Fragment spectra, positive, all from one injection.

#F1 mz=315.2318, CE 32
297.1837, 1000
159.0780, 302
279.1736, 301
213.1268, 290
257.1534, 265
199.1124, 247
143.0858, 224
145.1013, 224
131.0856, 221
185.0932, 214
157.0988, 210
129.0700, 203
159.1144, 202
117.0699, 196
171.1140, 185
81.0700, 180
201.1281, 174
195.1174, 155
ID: Ion formula C21H31O2+; adduct and structure open. The spectrum may be mixed. Retention 11.0 min.
Annotated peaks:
81.0700 = C6H9+
117.0699 = C9H9+
129.0700 = C10H9+
131.0856 = C10H11+
143.0858 = C11H11+
145.1013 = C11H13+
199.1124 = C14H15O+
201.1281 = C14H17O+
213.1268 = C15H17O+
257.1534 = C17H21O2+ loss of C4H10

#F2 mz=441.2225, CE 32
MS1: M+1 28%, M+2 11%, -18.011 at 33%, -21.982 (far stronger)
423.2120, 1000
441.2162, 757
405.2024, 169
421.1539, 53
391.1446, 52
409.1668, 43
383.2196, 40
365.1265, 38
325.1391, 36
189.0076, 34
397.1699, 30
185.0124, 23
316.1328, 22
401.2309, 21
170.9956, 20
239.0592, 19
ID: Precursor loses H2O to 423.2120, 2 H2O to 405.2024. Retention 11.0 min.

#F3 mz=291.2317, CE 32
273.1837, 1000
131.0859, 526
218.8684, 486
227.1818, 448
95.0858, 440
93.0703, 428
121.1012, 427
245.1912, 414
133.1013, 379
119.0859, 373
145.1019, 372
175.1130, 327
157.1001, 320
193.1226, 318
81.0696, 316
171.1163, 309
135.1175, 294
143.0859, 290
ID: Ion formula C19H31O2+; adduct and structure open. The spectrum may be mixed. Retention 11.0 min.
Annotated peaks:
81.0696 = C6H9+
93.0703 = C7H9+
95.0858 = C7H11+
119.0859 = C9H11+
121.1012 = C9H13+
131.0859 = C10H11+
133.1013 = C10H13+
135.1175 = C10H15+
143.0859 = C11H11+
145.1019 = C11H13+
193.1226 = C12H17O2+ loss of C7H14
Structure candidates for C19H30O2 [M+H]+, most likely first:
androst-5-en-3beta,17beta-diol, CC12CCC(O)CC1=CCC1C2CCC2(C)C(O)CCC12 (10%)
Dihydrotestosterone, CC12CCC3C(CCC4CC(=O)CCC43C)C1CCC2O (7%)
4-Androstenediol, CC12CCC(O)C=C1CCC1C2CCC2(C)C(O)CCC12 (5%)
1 androstenediol, CC12C=CC(O)CC1CCC1C2CCC2(C)C(O)CCC12 (4%)
none of these (74%)

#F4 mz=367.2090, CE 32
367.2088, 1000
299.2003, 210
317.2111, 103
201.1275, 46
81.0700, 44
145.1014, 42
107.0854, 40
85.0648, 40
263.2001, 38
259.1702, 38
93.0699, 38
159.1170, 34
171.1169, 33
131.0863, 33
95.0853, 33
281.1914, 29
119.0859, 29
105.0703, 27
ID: Ion formula probably C18H32NaO6+. The spectrum may be mixed. Retention 11.0 min.
Annotated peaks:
81.0700 = C6H9+
85.0648 = C5H9O+
93.0699 = C7H9+
95.0853 = C7H11+
105.0703 = C8H9+
107.0854 = C8H11+
119.0859 = C9H11+
131.0863 = C10H11+
145.1014 = C11H13+
159.1170 = C12H15+
171.1169 = C13H15+
201.1275 = C14H17O+
259.1702 = C17H23O2+
263.2001 = C17H27O2+
367.2088 = C18H32NaO6+ precursor

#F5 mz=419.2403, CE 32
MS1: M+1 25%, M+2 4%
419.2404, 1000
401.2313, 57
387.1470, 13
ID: Ion formula probably C22H36NaO6+. Retention 11.0 min.
Annotated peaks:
401.2313 = C22H34NaO5+ loss of H2O
419.2404 = C22H36NaO6+ precursor

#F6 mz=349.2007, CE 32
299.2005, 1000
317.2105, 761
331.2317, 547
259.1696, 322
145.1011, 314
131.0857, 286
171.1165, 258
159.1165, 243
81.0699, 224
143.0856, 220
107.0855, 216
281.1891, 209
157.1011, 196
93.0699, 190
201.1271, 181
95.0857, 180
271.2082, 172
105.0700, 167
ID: Ion formula C20H29O5+; adduct and structure open. The spectrum may be mixed. Retention 11.0 min.
Annotated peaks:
81.0699 = C6H9+
93.0699 = C7H9+
95.0857 = C7H11+
105.0700 = C8H9+
107.0855 = C8H11+
131.0857 = C10H11+
143.0856 = C11H11+
145.1011 = C11H13+
157.1011 = C12H13+
159.1165 = C12H15+
171.1165 = C13H15+
201.1271 = C14H17O+
259.1696 = C17H23O2+ loss of C3H6O3

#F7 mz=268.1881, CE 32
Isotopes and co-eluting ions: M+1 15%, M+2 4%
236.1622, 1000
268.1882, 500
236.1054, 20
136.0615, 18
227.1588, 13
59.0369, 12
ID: Ion formula probably C13H27NNaO3+. This scan alone may not settle the call. Retention 11.0 min.
Annotated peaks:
236.1622 = C12H23NNaO2+ loss of CH4O
268.1882 = C13H27NNaO3+ precursor

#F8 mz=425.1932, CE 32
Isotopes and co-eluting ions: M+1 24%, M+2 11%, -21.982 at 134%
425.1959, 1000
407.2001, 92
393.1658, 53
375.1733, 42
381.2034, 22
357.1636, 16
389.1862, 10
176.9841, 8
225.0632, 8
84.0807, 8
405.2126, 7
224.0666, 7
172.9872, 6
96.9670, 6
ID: Precursor loses CO2 to 381.2034. Low-mass fragments fit 84.0807 C5H10N+. Retention 11.0 min.

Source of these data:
Organism or sample type: Homo sapiens
Instrument: Thermo Q Exactive HF-X Orbitrap
Run details: clinical group: low semen quality; birth outcome: Not-live birth; material: seminal plasma; chromatography: Reversed phase; Acquity UPLC HSS T3 C18 (100 x 2.1mm, 1.8um); seminal quality: LSQ
Study: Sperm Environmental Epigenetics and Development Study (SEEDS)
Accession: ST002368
